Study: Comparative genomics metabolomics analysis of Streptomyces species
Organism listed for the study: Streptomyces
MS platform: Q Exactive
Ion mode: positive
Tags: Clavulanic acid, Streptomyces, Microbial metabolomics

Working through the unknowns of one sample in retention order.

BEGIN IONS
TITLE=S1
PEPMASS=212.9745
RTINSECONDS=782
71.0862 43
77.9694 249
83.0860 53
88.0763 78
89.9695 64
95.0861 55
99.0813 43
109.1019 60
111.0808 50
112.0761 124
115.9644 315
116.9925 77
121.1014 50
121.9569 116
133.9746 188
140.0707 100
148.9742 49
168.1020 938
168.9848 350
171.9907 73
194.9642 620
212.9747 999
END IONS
Mass differences fit H2O to 194.9642, CO2 to 168.9848. No confident formula. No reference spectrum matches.

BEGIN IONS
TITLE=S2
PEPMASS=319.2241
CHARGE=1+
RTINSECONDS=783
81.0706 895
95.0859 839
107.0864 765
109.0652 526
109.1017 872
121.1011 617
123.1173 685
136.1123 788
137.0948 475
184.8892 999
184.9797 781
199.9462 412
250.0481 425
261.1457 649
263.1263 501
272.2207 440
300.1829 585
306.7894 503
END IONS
Ion formula C18H32NaO3+; adduct and structure open. Another ion of the same compound would help confirm this.

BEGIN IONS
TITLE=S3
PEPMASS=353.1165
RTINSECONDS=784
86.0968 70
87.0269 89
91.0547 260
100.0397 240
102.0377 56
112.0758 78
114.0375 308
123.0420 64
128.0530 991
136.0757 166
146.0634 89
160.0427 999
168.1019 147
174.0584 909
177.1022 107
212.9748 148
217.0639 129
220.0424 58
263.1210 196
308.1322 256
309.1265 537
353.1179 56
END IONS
Tentatively Benzylpenicilloic acid, CC1(C)SC(C(NC(=O)Cc2ccccc2)C(=O)O)NC1C(=O)O or a related isomer (C16H20N2O5S, [M+H]+). (p = 0.52).
Fragment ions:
  86.0968 C5H12N+
  87.0269 C4H7S+
  91.0547 C7H7+
  100.0397 C4H6NO2+
  102.0377 C4H8NS+
  112.0758 C6H10NO+
  114.0375 C5H8NS+
  128.0530 C6H10NS+
  136.0757 C8H10NO+
  146.0634 C6H12NOS+
  160.0427 C6H10NO2S+
  168.1019 C9H14NO2+
  174.0584 C7H12NO2S+
  177.1022 C10H13N2O+
  217.0639 C8H13N2O3S+
  353.1179 C16H21N2O5S+ precursor
Ranked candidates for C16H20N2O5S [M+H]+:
  Benzylpenicilloic acid, CC1(C)SC(C(NC(=O)Cc2ccccc2)C(=O)O)NC1C(=O)O: 40%
  CC1(C)C(C(=O)O)N2C(=O)C(NC(=O)Cc3ccccc3)C2[SH]1O: 7%
  none of these: 53%

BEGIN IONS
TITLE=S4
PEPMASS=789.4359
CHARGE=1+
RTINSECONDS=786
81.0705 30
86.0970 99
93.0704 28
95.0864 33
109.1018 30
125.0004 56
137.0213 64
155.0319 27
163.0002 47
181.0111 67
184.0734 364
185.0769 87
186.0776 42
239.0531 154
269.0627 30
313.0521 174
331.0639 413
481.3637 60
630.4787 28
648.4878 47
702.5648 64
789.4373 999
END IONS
Small ions: 109.1018 C8H13+, 93.0704 C7H9+, 86.0970 C5H12N+, 81.0705 C6H9+. No confident formula. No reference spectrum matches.

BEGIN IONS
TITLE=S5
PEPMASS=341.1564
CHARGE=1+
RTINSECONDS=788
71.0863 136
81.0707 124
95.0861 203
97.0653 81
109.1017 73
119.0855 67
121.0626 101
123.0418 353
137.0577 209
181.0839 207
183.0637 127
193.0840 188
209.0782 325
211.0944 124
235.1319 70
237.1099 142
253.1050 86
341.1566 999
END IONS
Ion C15H26NaO7+, likely [M+Na]+ of C15H26O7; structure open. (p = 0.77).
Fragment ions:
  71.0863 C5H11+
  81.0707 C6H9+
  95.0861 C7H11+
  97.0653 C6H9O+
  109.1017 C8H13+
  119.0855 C9H11+
  121.0626 C6H10NaO+
  123.0418 C5H8NaO2+
  137.0577 C6H10NaO2+
  181.0839 C8H14NaO3+
  183.0637 C7H12NaO4+
  193.0840 C9H14NaO3+
  209.0782 C9H14NaO4+
  211.0944 C9H16NaO4+
  235.1319 C12H20NaO3+
  237.1099 C11H18NaO4+
  253.1050 C11H18NaO5+ (loss of C4H8O2)
  341.1566 C15H26NaO7+ precursor

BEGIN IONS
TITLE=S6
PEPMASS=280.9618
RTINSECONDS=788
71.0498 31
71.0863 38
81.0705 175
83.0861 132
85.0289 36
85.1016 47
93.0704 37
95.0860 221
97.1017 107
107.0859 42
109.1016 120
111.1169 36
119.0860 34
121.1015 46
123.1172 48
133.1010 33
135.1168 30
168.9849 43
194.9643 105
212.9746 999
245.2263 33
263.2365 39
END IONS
No confident formula. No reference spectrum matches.

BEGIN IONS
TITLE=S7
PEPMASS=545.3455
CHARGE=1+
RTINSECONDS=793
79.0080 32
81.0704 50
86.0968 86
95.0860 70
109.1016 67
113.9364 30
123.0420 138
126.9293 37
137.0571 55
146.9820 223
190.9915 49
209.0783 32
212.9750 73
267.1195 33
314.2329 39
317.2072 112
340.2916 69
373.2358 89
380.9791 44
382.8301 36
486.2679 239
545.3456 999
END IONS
Small ions: 109.1016 C8H13+, 95.0860 C7H11+, 86.0968 C5H12N+, 81.0704 C6H9+. Commonly read as 86.0968 (leucine or isoleucine immonium), though other structures fit. No confident formula. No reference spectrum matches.

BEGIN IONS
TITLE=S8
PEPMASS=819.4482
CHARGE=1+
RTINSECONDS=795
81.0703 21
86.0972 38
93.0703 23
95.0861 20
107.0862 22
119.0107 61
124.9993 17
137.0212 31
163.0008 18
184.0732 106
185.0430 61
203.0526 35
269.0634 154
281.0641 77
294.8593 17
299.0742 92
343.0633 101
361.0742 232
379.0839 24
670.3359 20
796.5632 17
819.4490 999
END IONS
Small ions: 107.0862 C8H11+, 95.0861 C7H11+, 93.0703 C7H9+, 86.0972 C5H12N+, 81.0703 C6H9+. No confident formula. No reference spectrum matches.

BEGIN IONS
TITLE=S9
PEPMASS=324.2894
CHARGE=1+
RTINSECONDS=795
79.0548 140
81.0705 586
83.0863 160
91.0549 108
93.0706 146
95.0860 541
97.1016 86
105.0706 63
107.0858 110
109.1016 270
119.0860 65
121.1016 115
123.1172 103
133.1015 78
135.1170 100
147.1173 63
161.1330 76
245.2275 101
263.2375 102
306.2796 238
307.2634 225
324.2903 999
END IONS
Ion C20H38NO2+, likely [M+H]+ of C20H37NO2; structure open. (p = 0.97).
Fragment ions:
  79.0548 C6H7+
  81.0705 C6H9+
  83.0863 C6H11+
  91.0549 C7H7+
  93.0706 C7H9+
  95.0860 C7H11+
  97.1016 C7H13+
  105.0706 C8H9+
  107.0858 C8H11+
  109.1016 C8H13+
  119.0860 C9H11+
  121.1016 C9H13+
  123.1172 C9H15+
  133.1015 C10H13+
  135.1170 C10H15+
  147.1173 C11H15+
  161.1330 C12H17+
  245.2275 C18H29+ (loss of C2H9NO2)
  263.2375 C18H31O+ (loss of C2H7NO)
  306.2796 C20H36NO+ (loss of H2O)
  307.2634 C20H35O2+ (loss of NH3)
  324.2903 C20H38NO2+ precursor

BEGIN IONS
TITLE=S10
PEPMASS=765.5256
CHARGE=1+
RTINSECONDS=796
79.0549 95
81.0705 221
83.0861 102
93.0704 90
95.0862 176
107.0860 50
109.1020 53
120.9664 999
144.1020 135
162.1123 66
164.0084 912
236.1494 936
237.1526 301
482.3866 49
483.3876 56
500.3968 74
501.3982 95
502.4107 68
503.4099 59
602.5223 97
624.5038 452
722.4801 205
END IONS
Small ions: 144.1020 C7H14NO2+, 109.1020 C8H13+, 107.0860 C8H11+, 95.0862 C7H11+, 93.0704 C7H9+, 83.0861 C6H11+, 81.0705 C6H9+, 79.0549 C6H7+. No confident formula. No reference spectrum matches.

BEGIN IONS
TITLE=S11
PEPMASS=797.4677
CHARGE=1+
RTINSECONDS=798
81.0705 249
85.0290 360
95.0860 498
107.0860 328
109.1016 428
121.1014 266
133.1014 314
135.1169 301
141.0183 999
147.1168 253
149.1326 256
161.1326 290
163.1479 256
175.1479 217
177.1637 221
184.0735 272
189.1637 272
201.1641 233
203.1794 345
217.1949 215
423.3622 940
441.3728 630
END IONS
Tentatively Soyasaponin III, CC1(C)CC(O)C2(C)CCC3(C)C(=CCC4C5(C)CCC(OC6OC(C(=O)O)C(O)C(O)C6OC6OC(CO)C(O)C(O)C6O)C(C)(CO)C5CCC43C)C2C1 or a related isomer (C42H68O14, [M+H]+). (p = 0.52).
Fragment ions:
  81.0705 C6H9+
  85.0290 C4H5O2+
  95.0860 C7H11+
  107.0860 C8H11+
  109.1016 C8H13+
  121.1014 C9H13+
  133.1014 C10H13+
  135.1169 C10H15+
  141.0183 C6H5O4+
  147.1168 C11H15+
  149.1326 C11H17+
  161.1326 C12H17+
  163.1479 C12H19+
  175.1479 C13H19+
  177.1637 C13H21+
  184.0735 C9H12O4+•
  189.1637 C14H21+
  201.1641 C15H21+
  203.1794 C15H23+
  217.1949 C16H25+
  423.3622 C30H47O+
  441.3728 C30H49O2+
Ranked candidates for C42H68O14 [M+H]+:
  Soyasaponin III, CC1(C)CC(O)C2(C)CCC3(C)C(=CCC4C5(C)CCC(OC6OC(C(=O)O)C(O)C(O)C6OC6OC(CO)C(O)C(O)C6O)C(C)(CO)C5CCC43C)C2C1: 29%
  none of these: 71%

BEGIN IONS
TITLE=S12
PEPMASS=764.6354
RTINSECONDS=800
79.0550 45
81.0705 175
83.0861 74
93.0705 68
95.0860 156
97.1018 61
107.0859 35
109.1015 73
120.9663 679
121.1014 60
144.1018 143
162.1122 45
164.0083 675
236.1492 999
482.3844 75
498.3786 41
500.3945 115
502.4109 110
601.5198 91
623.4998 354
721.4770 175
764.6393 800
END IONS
Small ions: 121.1014 C9H13+, 109.1015 C8H13+, 97.1018 C7H13+, 95.0860 C7H11+, 93.0705 C7H9+, 83.0861 C6H11+, 81.0705 C6H9+. No confident formula. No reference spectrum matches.

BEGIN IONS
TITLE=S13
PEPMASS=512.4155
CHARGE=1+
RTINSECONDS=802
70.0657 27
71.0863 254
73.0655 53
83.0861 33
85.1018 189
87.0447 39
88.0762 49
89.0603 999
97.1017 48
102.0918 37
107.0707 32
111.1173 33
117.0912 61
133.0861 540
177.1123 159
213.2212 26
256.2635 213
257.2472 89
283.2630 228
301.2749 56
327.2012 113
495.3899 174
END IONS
Ion formula probably C26H58NO8+. Class: Organooxygen compounds. (p = 0.89).
Fragment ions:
  71.0863 C5H11+
  73.0655 C4H9O+
  85.1018 C6H13+
  89.0603 C4H9O2+
  97.1017 C7H13+
  117.0912 C6H13O2+
  133.0861 C6H13O3+
  177.1123 C8H17O4+
  256.2635 C16H34NO+
  495.3899 C26H55O8+ (loss of NH3)

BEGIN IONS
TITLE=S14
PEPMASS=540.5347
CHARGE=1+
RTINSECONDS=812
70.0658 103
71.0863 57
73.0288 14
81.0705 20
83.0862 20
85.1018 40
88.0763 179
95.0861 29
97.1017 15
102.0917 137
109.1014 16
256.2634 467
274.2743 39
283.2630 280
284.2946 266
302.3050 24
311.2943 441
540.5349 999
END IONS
Ion formula C34H70NO3+; adduct and structure open.

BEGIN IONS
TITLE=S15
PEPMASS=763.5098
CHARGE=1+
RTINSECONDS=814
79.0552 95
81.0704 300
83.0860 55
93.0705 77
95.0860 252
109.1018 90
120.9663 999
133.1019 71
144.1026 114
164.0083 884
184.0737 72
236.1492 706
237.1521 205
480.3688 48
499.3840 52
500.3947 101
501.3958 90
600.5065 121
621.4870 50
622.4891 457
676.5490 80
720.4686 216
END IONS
Ion formula probably C41H74NNaO8P+. The selected precursor is its M+1 isotope peak. (p = 0.76)

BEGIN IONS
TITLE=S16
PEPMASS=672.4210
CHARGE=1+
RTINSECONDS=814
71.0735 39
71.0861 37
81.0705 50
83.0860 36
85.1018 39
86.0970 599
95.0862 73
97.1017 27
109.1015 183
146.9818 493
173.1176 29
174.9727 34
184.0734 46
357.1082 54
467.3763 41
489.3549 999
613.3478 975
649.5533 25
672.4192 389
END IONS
Ion formula C33H64NNaO9P+; adduct and structure open. (p = 0.97).
Fragment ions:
  81.0705 C6H9+
  86.0970 C5H12N+
  95.0862 C7H11+
  109.1015 C8H13+
  146.9818 C2H5NaO4P+
  357.1082 C14H23NaO7P+
  613.3478 C30H55NaO9P+ (loss of C3H9N)
  672.4192 C33H64NNaO9P+ precursor

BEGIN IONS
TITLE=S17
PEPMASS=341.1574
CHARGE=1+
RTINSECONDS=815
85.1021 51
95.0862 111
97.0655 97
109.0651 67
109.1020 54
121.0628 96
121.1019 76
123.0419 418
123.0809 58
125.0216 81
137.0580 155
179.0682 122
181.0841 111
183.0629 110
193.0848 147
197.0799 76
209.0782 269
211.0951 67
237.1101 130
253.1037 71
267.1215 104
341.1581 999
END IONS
Ion C15H26NaO7+, likely [M+Na]+ of C15H26O7; structure open. (p = 0.73).
Fragment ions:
  85.1021 C6H13+
  95.0862 C7H11+
  97.0655 C6H9O+
  109.0651 C7H9O+
  109.1020 C8H13+
  121.0628 C6H10NaO+
  121.1019 C9H13+
  123.0419 C5H8NaO2+
  123.0809 C8H11O+
  125.0216 C4H6NaO3+
  137.0580 C6H10NaO2+
  179.0682 C8H12NaO3+
  181.0841 C8H14NaO3+
  183.0629 C7H12NaO4+
  193.0848 C9H14NaO3+
  197.0799 C8H14NaO4+
  209.0782 C9H14NaO4+
  211.0951 C9H16NaO4+
  237.1101 C11H18NaO4+
  267.1215 C12H20NaO5+ (loss of C3H6O2)
  341.1581 C15H26NaO7+ precursor

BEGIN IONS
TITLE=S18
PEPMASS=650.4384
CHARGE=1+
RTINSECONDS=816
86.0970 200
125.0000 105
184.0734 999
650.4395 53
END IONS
Likely the lipid PC 25:1;O (C33H65NO9P, [M]+). (p = 0.70).
Fragment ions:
  86.0970 C5H12N+
  125.0000 C2H6O4P+
  184.0734 C5H15NO4P+
  650.4395 C33H65NO9P+ precursor

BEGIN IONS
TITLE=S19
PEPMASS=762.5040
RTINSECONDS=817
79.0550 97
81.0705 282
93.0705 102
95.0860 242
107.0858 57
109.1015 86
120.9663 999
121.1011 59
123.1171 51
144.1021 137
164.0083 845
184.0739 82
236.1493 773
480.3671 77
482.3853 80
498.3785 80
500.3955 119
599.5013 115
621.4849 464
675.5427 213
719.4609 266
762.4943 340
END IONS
Ion formula C41H74NNaO8P+; adduct and structure open. Class: Glycerophospholipids. (p = 0.93).
Fragment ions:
  79.0550 C6H7+
  81.0705 C6H9+
  93.0705 C7H9+
  95.0860 C7H11+
  107.0858 C8H11+
  109.1015 C8H13+
  121.1011 C9H13+
  123.1171 C9H15+
  144.1021 C7H14NO2+
  164.0083 C2H8NNaO4P+
  236.1493 C10H22NO5+
  480.3671 C26H51NNaO5+
  482.3853 C28H52NO5+
  599.5013 C37H68NaO4+

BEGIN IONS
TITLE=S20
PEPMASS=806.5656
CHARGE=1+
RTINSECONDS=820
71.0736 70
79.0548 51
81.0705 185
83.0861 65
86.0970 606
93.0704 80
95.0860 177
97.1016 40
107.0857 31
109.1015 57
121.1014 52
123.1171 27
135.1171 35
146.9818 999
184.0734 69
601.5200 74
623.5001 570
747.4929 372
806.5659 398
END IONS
Ion C44H82NNaO8P+, likely [M+Na]+ of C44H82NO8P; structure open. (p = 0.83).
Fragment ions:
  79.0548 C6H7+
  81.0705 C6H9+
  83.0861 C6H11+
  86.0970 C5H12N+
  93.0704 C7H9+
  95.0860 C7H11+
  97.1016 C7H13+
  109.1015 C8H13+
  121.1014 C9H13+
  146.9818 C2H5NaO4P+
  806.5659 C44H82NNaO8P+ precursor

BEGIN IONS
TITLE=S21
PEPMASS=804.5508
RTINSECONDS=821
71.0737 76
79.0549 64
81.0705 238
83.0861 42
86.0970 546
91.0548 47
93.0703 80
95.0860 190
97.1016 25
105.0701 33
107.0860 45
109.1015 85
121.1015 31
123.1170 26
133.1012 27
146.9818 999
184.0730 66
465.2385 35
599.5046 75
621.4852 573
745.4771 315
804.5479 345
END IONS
A weak lead: PC 36:4, C44H80NO8P, [M+Na]+. (p = 0.60).
Fragment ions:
  79.0549 C6H7+
  81.0705 C6H9+
  83.0861 C6H11+
  86.0970 C5H12N+
  91.0548 C7H7+
  93.0703 C7H9+
  95.0860 C7H11+
  107.0860 C8H11+
  109.1015 C8H13+
  146.9818 C2H5NaO4P+
  804.5479 C44H80NNaO8P+ precursor

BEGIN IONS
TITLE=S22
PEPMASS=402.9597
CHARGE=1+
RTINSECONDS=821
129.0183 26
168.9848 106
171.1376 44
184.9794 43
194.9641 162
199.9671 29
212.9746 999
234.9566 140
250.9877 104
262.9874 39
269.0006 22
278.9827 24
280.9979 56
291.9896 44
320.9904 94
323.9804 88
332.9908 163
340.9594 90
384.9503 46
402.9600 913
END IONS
Likely inorganic or metal-containing ion. (p = 0.80)
